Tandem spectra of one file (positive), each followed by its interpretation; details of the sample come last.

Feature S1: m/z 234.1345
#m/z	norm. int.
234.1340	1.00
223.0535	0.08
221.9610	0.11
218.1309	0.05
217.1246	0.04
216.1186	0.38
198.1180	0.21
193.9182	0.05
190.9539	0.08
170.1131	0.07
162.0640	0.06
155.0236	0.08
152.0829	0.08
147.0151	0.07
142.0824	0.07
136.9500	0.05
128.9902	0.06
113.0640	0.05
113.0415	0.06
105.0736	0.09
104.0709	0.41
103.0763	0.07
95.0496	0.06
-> C10H20NO5+; most likely C10H19NO5 as [M+H]+. No structure assigned. It comes off at 2.3 min.

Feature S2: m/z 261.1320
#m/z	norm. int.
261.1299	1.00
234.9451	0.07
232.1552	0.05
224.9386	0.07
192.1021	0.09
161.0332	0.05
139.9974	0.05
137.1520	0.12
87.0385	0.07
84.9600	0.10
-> Ion formula probably C10H22NaO6+. This ion alone may not settle the call. It comes off at 2.4 min.

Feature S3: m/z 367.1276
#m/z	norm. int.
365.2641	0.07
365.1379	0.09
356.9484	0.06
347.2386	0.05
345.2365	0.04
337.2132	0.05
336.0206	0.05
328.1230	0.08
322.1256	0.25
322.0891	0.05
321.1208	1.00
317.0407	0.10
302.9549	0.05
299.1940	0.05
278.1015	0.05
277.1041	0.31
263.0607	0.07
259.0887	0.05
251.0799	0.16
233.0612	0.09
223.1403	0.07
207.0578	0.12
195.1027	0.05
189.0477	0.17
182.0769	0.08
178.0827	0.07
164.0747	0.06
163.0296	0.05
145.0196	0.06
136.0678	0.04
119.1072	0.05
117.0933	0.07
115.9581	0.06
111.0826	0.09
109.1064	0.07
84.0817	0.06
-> Ion formula probably C20H19N2O5+. This scan alone may not settle the call. It comes off at 2.4 min.
Peak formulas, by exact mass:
321.1208 = C19H17N2O3+ (loss of CH2O2)
278.1015 = C14H16NO5+ (loss of C6H3N)
251.0799 = C15H11N2O2+ (loss of C5H8O3)

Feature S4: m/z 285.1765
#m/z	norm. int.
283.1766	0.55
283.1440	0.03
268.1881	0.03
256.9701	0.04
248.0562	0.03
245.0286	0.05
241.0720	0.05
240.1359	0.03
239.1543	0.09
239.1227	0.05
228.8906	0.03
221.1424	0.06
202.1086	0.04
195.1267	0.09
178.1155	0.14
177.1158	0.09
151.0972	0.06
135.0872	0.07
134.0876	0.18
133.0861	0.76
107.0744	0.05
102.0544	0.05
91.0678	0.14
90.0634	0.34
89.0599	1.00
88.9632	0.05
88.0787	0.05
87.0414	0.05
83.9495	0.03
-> Low-mass fragments fit 102.0544 C4H8NO2+. It comes off at 2.4 min.

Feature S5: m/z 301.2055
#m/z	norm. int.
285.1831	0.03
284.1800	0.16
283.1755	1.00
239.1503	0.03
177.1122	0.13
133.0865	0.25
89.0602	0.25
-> Low-mass fragments fit 89.0602 C4H9O2+. It comes off at 2.4 min.

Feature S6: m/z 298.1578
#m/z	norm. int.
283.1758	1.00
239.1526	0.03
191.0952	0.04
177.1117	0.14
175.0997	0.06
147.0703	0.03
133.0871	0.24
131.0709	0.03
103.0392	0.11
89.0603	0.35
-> Low-mass fragments fit 89.0603 C4H9O2+. It comes off at 2.5 min.

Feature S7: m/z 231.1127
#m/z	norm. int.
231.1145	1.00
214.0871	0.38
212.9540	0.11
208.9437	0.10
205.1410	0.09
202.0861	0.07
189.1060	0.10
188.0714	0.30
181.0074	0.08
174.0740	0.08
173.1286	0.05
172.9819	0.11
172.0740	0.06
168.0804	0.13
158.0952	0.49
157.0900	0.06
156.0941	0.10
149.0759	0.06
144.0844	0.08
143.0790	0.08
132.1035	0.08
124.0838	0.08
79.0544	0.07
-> Precursor loses NH3 to 214.0871. Formula candidates: C13H15N2O2+ 0.97. The first would be C13H14N2O2 as [M+H]+. Assuming C13H15N2O2+: assigned ions: 214.0871 C13H12NO2+, 202.0861 C12H12NO2+, 188.0714 C11H10NO2+, 168.0804 C12H10N+, 158.0952 C11H12N+, 79.0544 C6H7+. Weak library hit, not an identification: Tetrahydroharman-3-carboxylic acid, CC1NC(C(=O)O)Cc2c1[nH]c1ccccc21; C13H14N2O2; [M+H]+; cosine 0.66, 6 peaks. It comes off at 2.5 min.

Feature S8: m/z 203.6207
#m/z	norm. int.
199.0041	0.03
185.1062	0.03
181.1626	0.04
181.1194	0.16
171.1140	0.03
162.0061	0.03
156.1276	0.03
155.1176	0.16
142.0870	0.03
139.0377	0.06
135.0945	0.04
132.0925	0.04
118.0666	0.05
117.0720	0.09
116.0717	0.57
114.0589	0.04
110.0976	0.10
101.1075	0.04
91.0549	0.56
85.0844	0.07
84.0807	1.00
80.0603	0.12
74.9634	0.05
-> No annotation. It comes off at 2.6 min.

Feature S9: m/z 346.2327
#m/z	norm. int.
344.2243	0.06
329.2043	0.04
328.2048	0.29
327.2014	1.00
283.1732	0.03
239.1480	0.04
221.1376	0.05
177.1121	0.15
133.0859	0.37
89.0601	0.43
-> Low-mass fragments fit 89.0601 C4H9O2+. It comes off at 2.6 min.

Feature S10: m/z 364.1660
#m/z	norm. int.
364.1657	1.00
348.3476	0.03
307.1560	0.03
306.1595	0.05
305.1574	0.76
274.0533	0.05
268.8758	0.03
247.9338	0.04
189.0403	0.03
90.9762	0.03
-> Ion formula probably C21H22N3O3+. This scan alone may not settle the call. It comes off at 2.6 min.

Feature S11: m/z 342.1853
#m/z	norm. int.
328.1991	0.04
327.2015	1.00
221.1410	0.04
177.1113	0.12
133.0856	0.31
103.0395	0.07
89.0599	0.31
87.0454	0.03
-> Likely magnesium adduct ion: MgC18H28N3S+. It comes off at 2.6 min.

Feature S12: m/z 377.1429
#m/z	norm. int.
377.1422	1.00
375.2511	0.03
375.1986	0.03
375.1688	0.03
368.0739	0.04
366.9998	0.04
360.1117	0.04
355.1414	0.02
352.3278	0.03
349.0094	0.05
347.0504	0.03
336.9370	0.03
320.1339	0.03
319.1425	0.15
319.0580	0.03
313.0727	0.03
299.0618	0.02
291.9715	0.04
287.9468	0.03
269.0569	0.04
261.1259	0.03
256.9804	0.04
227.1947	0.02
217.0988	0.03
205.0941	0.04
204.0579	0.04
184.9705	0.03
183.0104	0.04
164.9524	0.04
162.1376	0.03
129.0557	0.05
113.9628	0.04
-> Ion formula C17H21N4O6+; adduct and structure open. This scan alone may not settle the call. It comes off at 2.6 min.

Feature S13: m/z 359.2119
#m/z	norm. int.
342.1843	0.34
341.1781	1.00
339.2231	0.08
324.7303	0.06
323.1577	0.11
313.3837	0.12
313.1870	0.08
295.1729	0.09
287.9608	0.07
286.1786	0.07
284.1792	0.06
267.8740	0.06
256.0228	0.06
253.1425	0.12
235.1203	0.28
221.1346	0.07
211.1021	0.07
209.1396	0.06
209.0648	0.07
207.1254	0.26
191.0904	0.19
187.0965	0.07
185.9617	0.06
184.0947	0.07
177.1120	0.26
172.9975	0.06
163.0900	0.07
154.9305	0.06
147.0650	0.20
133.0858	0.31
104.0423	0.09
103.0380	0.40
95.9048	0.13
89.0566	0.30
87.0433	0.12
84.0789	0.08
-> Likely magnesium adduct ion: MgC17H35O4S+. It comes off at 2.6 min.

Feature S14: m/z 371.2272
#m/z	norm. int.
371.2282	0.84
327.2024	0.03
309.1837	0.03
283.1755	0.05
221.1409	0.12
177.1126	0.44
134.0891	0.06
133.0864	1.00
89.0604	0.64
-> Likely Octaethylene glycol, OCCOCCOCCOCCOCCOCCOCCOCCO (C16H34O9, [M+H]+). It comes off at 2.7 min.
Chance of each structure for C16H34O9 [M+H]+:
Octaethylene glycol, OCCOCCOCCOCCOCCOCCOCCOCCO, p=0.89
something else, p=0.11
Peak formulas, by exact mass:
371.2282 = C16H35O9+ (precursor)
283.1755 = C12H27O7+ from *OCCOCCOCCOCCOCCOCCO
177.1126 = C8H17O4+ from *CCOCCOCCOCCO
89.0604 = C4H9O2+ from *CCOCCO

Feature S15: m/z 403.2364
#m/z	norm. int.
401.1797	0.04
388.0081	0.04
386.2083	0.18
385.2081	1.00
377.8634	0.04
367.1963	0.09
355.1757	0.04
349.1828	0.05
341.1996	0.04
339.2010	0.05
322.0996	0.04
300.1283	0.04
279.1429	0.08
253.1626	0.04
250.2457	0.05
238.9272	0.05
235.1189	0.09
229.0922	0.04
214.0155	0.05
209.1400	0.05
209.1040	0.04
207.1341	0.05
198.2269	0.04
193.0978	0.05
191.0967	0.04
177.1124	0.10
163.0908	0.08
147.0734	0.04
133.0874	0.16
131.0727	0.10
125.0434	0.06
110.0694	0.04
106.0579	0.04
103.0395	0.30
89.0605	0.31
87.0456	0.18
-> Likely magnesium adduct ion: MgC14H36N4O6Na+. It comes off at 2.7 min.

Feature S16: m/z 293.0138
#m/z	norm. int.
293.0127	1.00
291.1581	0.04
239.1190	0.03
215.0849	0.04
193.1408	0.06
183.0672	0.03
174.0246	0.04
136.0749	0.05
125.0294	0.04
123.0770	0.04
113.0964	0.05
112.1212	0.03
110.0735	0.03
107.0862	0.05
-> Ion formula probably C9H10N4NaO2S2+. This ion alone may not settle the call. It comes off at 2.8 min.

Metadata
Sample origin: Homo sapiens
Instrument: maXis impact HD
Preparation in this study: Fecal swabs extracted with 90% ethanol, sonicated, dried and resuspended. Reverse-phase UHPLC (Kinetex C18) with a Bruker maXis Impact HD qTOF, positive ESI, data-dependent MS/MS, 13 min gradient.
Material: stool (fecal swab)
Method: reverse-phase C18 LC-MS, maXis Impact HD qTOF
Extract: 90% ethanol-water
Title: American Gut Phase 1 - Metabolomics
Accession: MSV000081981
